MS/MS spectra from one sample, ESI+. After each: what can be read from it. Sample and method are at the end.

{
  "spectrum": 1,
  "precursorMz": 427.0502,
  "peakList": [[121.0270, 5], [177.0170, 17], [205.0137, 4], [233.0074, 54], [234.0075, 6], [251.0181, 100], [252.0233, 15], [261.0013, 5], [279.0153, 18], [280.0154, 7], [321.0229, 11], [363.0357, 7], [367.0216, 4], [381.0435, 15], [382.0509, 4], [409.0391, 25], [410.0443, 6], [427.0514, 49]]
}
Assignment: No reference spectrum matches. No confident formula. Losses from the precursor: H2O to 409.0391, CH2O2 to 381.0435, C6H8O6 to 251.0181. Retention 70 s.

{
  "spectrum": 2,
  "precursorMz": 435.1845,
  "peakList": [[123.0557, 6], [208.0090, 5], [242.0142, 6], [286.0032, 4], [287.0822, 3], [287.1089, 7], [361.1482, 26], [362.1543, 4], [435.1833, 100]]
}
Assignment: Best ion formula, uncertain: C17H32NaO11+. This scan alone may not settle the call. Confidence 0.72. Retention 77 s.
Peaks:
  287.1089: C11H20NaO7+ (C6H12O4 lost)
  361.1482: C16H25O9+ (CH7NaO2 lost)
  435.1833: C17H32NaO11+ precursor

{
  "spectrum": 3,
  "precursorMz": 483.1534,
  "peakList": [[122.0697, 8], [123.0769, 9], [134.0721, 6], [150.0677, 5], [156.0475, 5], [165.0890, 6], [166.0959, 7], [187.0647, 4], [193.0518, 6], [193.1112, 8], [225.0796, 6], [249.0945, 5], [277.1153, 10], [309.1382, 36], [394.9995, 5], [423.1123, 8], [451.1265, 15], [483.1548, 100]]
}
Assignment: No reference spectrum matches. No confident formula. Losses from the precursor: CH4O to 451.1265. Low-mass fragments fit 166.0959 C8H12N3O+. Retention 85 s.

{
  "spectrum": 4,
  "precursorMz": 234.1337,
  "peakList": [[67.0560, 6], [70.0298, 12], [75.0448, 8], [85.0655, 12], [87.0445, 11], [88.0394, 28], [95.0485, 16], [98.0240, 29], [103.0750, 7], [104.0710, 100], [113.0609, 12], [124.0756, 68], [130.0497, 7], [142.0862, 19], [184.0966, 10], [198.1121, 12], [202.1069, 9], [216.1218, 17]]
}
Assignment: Tentatively Methyl pantothenate, COC(=O)CCNC(=O)C(O)C(C)(C)CO (C10H19NO5, [M+H]+). Class: Carboxylic acids and derivatives. Confidence 0.61. Retention 114 s.
Ranked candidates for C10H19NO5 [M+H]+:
  Methyl pantothenate, COC(=O)CCNC(=O)C(O)C(C)(C)CO 61%
  none of these 39%
Peaks:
  87.0445: C4H7O2+ (C6H13NO3 lost)
  88.0394: C3H6NO2+ (C7H14O3 lost)
  95.0485: C6H7O+ (C4H13NO4 lost)
  98.0240: C4H4NO2+ (C6H16O3 lost)
  103.0750: C5H11O2+ (C5H9NO3 lost)
  104.0710: C4H10NO2+ (C6H10O3 lost)
  130.0497: C5H8NO3+ (C5H12O2 lost)
  142.0862: C7H12NO2+ (C3H8O3 lost)
  184.0966: C9H14NO3+ (CH6O2 lost)
  198.1121: C10H16NO3+ (2 H2O lost)
  202.1069: C9H16NO4+ (CH4O lost)
  216.1218: C10H18NO4+ (H2O lost)

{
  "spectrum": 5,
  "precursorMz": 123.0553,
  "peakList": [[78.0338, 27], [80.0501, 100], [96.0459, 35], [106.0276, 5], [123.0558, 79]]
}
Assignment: Best ion formula, uncertain: C6H7N2O+. The call may need more than this one scan. Confidence 0.73. Retention 117 s.
Ranked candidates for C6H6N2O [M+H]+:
  Nicotinamide, NC(=O)c1cccnc1 20%
  Isonicotinamide, NC(=O)c1ccncc1 5%
  none of these 75%
Peaks:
  78.0338: C5H4N+ (CH3NO lost)
  80.0501: C5H6N+ (HNCO lost)
  106.0276: C6H4NO+ (NH3 lost)
  123.0558: C6H7N2O+ precursor

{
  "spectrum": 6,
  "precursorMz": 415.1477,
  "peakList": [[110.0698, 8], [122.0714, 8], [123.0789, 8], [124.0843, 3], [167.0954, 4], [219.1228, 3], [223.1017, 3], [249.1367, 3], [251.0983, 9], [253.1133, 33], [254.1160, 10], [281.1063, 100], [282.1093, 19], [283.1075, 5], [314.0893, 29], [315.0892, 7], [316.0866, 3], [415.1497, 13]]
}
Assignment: Best ion formula, uncertain: C19H24N2NaO7+. This ion alone may not settle the call. Retention 175 s.

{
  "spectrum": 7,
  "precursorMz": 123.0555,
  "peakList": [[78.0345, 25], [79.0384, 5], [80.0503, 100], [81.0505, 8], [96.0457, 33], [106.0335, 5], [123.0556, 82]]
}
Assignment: Best ion formula, uncertain: C6H7N2O+. The call may need more than this one scan. Retention 181 s.

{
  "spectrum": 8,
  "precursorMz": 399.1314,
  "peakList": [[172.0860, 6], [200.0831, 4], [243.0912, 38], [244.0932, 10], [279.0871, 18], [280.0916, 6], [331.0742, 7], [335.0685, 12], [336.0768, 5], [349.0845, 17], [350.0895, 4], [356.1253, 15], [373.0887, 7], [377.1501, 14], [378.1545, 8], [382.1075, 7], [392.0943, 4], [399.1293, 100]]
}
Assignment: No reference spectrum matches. Ranked ion formulas (unconfirmed): C16H23N4O6S+ (73% of fragment height). Losses from the precursor: HNCO to 356.1253. Retention 198 s.

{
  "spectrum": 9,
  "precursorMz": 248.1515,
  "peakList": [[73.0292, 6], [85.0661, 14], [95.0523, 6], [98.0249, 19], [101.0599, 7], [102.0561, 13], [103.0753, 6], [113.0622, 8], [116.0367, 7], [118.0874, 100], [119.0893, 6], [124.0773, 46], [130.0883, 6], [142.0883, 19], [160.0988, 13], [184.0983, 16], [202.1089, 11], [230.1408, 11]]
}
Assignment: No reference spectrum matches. No confident formula. Losses from the precursor: H2O to 230.1408, C2H6O to 202.1089. Retention 201 s.

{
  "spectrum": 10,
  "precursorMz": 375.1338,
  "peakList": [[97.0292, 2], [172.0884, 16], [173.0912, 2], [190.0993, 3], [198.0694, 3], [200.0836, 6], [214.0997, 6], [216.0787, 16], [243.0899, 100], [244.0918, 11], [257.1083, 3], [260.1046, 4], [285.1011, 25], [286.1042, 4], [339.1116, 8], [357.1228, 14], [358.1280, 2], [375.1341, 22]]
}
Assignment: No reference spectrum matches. Ranked ion formulas (unconfirmed): C14H23N4O6S+ (94% of fragment height). Losses from the precursor: H2O to 357.1228, C5H8O4 to 243.0899. Retention 203 s.

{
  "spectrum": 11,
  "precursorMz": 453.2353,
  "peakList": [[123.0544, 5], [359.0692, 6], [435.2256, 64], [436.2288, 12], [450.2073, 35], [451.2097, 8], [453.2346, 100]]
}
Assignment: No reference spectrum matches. No confident formula. Retention 203 s.

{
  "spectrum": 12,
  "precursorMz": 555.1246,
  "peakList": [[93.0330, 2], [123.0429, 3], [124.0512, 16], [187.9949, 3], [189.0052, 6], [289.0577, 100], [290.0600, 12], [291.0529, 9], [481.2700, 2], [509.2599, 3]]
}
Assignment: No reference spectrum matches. Ranked ion formulas (unconfirmed): C26H23N2O12+ (90% of fragment height). Retention 208 s.

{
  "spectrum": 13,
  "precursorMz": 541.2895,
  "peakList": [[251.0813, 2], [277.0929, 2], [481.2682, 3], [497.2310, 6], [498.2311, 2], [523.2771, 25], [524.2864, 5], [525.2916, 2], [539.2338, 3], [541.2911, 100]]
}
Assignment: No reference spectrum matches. Ranked ion formulas (unconfirmed): C30H41N2O7+ (78% of fragment height). Losses from the precursor: H2O to 523.2771. Retention 216 s.

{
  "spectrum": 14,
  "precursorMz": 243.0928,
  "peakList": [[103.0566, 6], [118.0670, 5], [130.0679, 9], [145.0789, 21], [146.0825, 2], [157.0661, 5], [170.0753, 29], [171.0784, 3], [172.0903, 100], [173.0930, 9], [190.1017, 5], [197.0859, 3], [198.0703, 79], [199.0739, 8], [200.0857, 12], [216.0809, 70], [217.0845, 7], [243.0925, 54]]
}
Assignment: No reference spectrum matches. No confident formula. Losses from the precursor: HCN to 216.0809, HNCO to 200.0857, CH3NO to 198.0703. Retention 240 s.

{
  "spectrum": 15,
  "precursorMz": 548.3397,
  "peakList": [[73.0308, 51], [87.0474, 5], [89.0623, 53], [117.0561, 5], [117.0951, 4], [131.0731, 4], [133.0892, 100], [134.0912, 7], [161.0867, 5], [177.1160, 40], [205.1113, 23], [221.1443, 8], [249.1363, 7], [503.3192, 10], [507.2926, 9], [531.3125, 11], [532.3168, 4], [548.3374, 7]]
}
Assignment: Best ion formula, uncertain: C26H47N5NaO6+. This ion alone may not settle the call. Retention 242 s.

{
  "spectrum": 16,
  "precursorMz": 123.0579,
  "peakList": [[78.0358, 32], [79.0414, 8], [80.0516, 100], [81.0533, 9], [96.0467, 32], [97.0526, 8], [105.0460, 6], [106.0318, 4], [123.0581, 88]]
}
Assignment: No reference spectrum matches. No confident formula. Losses from the precursor: HCN to 96.0467, HNCO to 80.0516, CH3NO to 78.0358. Retention 242 s.

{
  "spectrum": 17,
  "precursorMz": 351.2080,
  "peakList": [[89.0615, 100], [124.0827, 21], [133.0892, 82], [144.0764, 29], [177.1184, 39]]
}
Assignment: Best ion formula, uncertain: C22H27N2O2+. This scan alone may not settle the call. Some main peaks are unassigned, so the spectrum may be mixed. Retention 243 s.

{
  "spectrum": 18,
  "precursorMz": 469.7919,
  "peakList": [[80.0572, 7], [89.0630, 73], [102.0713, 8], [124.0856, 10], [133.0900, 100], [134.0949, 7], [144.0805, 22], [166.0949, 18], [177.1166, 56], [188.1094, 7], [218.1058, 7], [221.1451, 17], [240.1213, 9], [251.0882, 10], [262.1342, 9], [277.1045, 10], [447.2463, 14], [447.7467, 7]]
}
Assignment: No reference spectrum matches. No confident formula. Low-mass fragments fit 144.0805 C10H10N+. Retention 260 s.

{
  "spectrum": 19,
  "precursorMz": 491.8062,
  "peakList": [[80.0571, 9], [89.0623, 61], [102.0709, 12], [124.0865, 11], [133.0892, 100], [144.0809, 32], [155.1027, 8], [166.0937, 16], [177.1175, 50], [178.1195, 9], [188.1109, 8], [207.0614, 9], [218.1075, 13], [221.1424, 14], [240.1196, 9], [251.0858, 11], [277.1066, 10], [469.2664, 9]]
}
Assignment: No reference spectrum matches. No confident formula. Low-mass fragments fit 144.0809 C10H10N+. Retention 263 s.

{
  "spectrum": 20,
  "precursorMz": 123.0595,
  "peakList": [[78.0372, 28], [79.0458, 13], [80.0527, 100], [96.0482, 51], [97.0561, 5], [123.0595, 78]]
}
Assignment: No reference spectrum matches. No confident formula. Losses from the precursor: HCN to 96.0482, HNCO to 80.0527, CH3NO to 78.0372. Retention 275 s.

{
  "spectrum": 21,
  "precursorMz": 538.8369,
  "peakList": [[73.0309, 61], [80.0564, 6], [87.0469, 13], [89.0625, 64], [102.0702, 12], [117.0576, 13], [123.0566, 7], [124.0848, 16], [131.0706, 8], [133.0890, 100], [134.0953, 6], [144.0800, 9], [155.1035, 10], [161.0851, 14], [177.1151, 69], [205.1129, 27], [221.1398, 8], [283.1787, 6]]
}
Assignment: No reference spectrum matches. No confident formula. Low-mass fragments fit 144.0800 C10H10N+, 131.0706 C6H11O3+. Retention 283 s.

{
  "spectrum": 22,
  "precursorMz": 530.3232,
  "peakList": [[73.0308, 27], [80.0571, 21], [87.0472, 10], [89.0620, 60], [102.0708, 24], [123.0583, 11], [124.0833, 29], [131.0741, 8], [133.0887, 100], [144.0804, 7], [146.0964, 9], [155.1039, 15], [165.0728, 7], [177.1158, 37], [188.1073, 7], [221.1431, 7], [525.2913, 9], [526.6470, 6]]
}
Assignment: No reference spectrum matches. No confident formula. Low-mass fragments fit 146.0964 C10H12N+, 144.0804 C10H10N+. Retention 283 s.

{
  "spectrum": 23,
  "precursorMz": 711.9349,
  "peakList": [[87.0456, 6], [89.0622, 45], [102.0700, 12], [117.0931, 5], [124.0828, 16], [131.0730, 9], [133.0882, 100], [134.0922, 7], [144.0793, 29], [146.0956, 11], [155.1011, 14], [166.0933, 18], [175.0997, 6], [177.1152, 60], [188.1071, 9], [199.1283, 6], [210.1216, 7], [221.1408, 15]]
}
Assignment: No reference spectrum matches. No confident formula. Low-mass fragments fit 146.0956 C10H12N+, 144.0793 C10H10N+. Retention 285 s.

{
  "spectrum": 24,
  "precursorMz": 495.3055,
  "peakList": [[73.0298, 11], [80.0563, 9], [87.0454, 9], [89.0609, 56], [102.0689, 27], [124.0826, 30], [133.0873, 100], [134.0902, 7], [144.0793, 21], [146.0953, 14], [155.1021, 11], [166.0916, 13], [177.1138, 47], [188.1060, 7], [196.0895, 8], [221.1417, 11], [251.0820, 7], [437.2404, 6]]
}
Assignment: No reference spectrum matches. No confident formula. Low-mass fragments fit 146.0953 C10H12N+, 144.0793 C10H10N+. Retention 286 s.

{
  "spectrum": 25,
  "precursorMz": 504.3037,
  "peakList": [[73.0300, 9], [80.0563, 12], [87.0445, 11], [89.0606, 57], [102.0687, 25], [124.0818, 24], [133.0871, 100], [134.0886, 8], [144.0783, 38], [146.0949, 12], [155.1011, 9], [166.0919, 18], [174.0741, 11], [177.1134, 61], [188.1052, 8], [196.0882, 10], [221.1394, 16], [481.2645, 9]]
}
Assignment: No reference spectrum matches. No confident formula. Low-mass fragments fit 146.0949 C10H12N+, 87.0445 C4H7O2+. Retention 288 s.

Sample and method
Source given for the study: food metagenome
Instrument: maXis
Preparation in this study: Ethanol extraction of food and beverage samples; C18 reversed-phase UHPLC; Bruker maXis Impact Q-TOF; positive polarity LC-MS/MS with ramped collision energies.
Material: food and beverage
Method: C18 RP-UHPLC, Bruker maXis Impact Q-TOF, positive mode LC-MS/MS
Extract: ethanol
Dataset: Global Foodomics dataset 3500
